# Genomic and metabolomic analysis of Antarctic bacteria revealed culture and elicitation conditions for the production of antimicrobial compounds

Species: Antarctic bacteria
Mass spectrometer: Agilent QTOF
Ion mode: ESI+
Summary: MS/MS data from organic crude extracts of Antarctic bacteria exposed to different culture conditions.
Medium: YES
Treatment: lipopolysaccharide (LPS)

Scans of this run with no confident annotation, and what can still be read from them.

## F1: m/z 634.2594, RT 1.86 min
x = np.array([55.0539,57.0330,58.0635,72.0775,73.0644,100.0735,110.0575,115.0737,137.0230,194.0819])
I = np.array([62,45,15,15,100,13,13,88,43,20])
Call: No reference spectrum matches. Formula: undetermined. Small ions: 58.0635 C3H8N+, 57.0330 C3H5O+, 55.0539 C4H7+.

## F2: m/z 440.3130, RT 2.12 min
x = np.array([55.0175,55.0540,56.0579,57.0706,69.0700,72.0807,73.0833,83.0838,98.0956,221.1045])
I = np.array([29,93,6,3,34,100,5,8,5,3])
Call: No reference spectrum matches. Formula: undetermined. Small ions: 83.0838 C6H11+, 72.0807 C4H10N+, 69.0700 C5H9+, 55.0540 C4H7+, 55.0175 C3H3O+.

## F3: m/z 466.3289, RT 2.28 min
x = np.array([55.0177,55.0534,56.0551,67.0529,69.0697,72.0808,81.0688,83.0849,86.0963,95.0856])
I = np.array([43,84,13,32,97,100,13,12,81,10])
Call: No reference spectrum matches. Candidate ion formulas, none certain: C30H44NO3+, score 0.55; C23H49NO6P+, score 0.26. If right, neutral C30H43NO3, [M+H]+. Assuming C30H44NO3+: fragment formulas: 95.0856 C7H11+, 86.0963 C5H12N+, 83.0849 C6H11+, 81.0688 C6H9+, 72.0808 C4H10N+, 69.0697 C5H9+, 67.0529 C5H7+, 55.0534 C4H7+, 55.0177 C3H3O+.

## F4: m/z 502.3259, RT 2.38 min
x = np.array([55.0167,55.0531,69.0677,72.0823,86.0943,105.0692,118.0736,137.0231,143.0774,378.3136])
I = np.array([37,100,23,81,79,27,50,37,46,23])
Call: Tentative composition C26H49NO6P+. This ion alone may not settle the call.

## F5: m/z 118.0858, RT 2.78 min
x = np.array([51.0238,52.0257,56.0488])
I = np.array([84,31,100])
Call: Composition C5H12NO2+; not identified further.
Peak formulas, by exact mass: 56.0488 = C3H6N+ (C2H6O2 lost); 51.0238 = C4H3+ (CH9NO2 lost)

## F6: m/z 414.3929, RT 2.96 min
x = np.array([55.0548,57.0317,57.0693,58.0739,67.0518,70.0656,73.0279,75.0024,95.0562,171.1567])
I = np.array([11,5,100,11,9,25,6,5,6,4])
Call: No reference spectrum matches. Candidate ion formulas, none certain: C25H52NO3+, score 0.77. If right, neutral C25H51NO3, [M+H]+. Assuming C25H52NO3+: fragment formulas: 73.0279 C3H5O2+, 70.0656 C4H8N+, 57.0693 C4H9+, 57.0317 C3H5O+, 55.0548 C4H7+.

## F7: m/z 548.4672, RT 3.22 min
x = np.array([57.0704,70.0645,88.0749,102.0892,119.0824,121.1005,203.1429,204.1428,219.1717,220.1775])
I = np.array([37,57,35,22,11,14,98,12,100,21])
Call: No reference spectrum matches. Formula: undetermined. Small ions: 88.0749 C4H10NO+, 70.0645 C4H8N+, 57.0704 C4H9+. Often a marker: 70.0645 (proline immonium); isomers are possible.
